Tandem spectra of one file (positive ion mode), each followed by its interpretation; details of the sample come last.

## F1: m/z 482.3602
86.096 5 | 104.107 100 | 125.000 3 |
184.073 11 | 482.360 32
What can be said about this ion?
Likely the lipid LPC O-16:0 (C24H52NO6P, [M+H]+). Confidence 0.84.
Fragment ions: 482.360 = precursor; 184.073 = C5H15NO4P+; 104.107 = C5H14NO+; 86.096 = C5H12N+

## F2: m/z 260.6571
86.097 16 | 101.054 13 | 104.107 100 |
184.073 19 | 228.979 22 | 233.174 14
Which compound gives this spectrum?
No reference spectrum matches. No formula scored well.

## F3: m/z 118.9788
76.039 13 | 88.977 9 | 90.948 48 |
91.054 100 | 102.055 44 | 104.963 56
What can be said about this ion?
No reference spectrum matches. No formula scored well. Neutral losses: C2H4 to 90.948.
